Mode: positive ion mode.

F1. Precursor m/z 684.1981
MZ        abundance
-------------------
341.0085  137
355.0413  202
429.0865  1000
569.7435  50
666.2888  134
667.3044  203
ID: Reads as siloxane background ion. A better scan would help confirm this. Retention 7.2 min.

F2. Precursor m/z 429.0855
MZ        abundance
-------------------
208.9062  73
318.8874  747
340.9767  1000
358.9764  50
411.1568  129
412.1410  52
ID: Reads as siloxane background ion. A better scan would help confirm this. Retention 6.1 min.

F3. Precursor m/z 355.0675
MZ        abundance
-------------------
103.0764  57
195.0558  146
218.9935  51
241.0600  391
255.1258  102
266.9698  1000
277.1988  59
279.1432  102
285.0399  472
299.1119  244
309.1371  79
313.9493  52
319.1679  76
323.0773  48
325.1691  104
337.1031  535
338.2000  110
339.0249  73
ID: Reads as siloxane background ion. A better scan would help confirm this. Retention 6.5 min.

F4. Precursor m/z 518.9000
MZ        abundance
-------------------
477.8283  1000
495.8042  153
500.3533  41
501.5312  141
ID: Reads as inorganic or metal-containing ion. A better scan would help confirm this. Retention 6.3 min.

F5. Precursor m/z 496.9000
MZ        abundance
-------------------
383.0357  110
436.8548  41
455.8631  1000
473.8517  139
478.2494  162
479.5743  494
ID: Reads as inorganic or metal-containing ion. A better scan would help confirm this. Retention 6.5 min.

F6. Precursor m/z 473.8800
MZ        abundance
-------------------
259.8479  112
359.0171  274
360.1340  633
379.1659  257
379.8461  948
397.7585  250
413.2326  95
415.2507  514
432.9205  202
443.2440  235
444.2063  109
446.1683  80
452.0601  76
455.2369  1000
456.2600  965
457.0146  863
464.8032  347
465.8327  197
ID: Reads as inorganic or metal-containing ion. A better scan would help confirm this. Retention 6.2 min.

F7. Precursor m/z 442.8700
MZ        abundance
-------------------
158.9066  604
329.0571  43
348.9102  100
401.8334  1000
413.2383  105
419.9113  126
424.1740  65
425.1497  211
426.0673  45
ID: Reads as inorganic or metal-containing ion. A better scan would help confirm this. Retention 6.1 min.

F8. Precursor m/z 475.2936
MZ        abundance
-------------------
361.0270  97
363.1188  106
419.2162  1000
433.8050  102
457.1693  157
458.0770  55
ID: Best ion formula, uncertain: C28H44O4P+. A better scan would help confirm this. Some main peaks are unassigned, so the spectrum may be mixed. Retention 7.1 min.

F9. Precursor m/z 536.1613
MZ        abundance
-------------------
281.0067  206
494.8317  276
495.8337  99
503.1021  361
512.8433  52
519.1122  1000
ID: Reads as siloxane background ion. A better scan would help confirm this. Retention 5.9 min.

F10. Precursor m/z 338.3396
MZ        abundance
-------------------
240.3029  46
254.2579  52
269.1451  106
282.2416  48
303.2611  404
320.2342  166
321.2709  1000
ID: Composition C22H44NO+; not identified further. A better scan would help confirm this. Some main peaks are unassigned, so the spectrum may be mixed. Retention 7.3 min.

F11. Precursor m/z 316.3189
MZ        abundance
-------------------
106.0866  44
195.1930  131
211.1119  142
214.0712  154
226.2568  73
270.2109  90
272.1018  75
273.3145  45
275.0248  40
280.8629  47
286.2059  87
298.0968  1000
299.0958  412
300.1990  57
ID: Best ion formula, uncertain: C19H42NO2+. Some main peaks are unassigned, so the spectrum may be mixed. Retention 6.7 min.

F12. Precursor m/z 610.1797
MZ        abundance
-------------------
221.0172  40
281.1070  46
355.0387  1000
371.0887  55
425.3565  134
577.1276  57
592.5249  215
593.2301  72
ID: Reads as siloxane background ion. A better scan would help confirm this. Retention 7.2 min.

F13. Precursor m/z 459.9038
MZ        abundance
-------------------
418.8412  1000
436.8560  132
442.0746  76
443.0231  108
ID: Reads as inorganic or metal-containing ion. A better scan would help confirm this. Retention 6.3 min.

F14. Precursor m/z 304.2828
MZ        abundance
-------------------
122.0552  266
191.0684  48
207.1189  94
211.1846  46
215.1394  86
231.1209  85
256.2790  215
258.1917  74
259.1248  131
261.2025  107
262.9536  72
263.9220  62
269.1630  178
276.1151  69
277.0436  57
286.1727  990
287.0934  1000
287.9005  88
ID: Composition C17H38NO3+; not identified further. A better scan would help confirm this. Some main peaks are unassigned, so the spectrum may be mixed. Retention 7.0 min.

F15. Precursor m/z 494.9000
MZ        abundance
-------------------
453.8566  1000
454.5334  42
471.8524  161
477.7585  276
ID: Reads as inorganic or metal-containing ion. A better scan would help confirm this. Retention 6.2 min.

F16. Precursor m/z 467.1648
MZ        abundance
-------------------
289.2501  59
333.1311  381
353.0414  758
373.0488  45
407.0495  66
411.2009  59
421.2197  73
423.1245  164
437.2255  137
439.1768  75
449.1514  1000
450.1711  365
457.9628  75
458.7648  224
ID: Best ion formula, uncertain: C24H28NaO8+. A better scan would help confirm this. Retention 7.0 min.

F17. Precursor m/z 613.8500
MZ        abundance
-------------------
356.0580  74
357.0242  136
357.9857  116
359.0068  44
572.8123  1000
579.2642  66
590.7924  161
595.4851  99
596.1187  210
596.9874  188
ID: Reads as inorganic or metal-containing ion. A better scan would help confirm this. Retention 6.6 min.

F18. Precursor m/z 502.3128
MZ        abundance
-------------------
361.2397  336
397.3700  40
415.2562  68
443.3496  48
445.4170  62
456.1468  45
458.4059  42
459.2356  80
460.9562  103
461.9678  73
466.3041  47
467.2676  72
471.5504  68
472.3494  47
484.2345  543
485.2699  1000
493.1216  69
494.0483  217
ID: Best ion formula, uncertain: C29H44NO6+. A better scan would help confirm this. Some main peaks are unassigned, so the spectrum may be mixed. Retention 7.3 min.

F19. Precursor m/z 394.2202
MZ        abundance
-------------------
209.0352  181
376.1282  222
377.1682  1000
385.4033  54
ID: Composition C21H32NO6+; not identified further. A better scan would help confirm this. Some main peaks are unassigned, so the spectrum may be mixed. Retention 7.4 min.

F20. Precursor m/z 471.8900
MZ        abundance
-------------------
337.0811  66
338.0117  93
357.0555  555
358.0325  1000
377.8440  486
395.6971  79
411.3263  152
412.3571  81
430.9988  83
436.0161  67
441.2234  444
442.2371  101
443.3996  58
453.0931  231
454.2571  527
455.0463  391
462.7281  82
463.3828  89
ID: Reads as inorganic or metal-containing ion. A better scan would help confirm this. Retention 6.7 min.

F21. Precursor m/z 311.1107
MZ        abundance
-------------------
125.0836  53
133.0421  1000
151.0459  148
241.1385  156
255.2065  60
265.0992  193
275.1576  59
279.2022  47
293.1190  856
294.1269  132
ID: Best ion formula, uncertain: C16H15N4O3+. A better scan would help confirm this. Some main peaks are unassigned, so the spectrum may be mixed. Retention 7.0 min.

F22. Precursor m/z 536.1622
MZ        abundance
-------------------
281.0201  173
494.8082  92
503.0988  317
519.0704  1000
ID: Reads as siloxane background ion. A better scan would help confirm this. Retention 7.0 min.

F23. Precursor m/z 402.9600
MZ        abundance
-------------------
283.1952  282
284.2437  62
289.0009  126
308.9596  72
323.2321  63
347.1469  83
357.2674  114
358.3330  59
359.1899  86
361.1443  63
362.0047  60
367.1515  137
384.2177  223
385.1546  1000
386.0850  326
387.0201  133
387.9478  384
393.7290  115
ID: Reads as inorganic or metal-containing ion. A better scan would help confirm this. Retention 7.2 min.

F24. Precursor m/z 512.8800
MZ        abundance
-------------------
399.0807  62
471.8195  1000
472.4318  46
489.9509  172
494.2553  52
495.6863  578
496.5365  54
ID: Reads as inorganic or metal-containing ion. A better scan would help confirm this. Retention 6.5 min.

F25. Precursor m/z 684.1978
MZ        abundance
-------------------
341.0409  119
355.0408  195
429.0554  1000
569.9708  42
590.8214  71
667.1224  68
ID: Reads as siloxane background ion. A better scan would help confirm this. Retention 6.1 min.

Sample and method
Sample origin: Homo sapiens
Instrument: LTQ Orbitrap Velos
Study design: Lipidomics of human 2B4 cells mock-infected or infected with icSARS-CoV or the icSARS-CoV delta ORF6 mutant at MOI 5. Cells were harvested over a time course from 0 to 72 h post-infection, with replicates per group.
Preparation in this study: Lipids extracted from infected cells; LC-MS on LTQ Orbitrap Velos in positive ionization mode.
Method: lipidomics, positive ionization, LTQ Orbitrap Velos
Dose: MOI 5
Treatment: icSARS-CoV delta ORF6 mutant infection
Material: cells
Strain: 2B4
Time: 12 h post-infection
Data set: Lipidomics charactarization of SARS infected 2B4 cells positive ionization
Keywords: proteomics
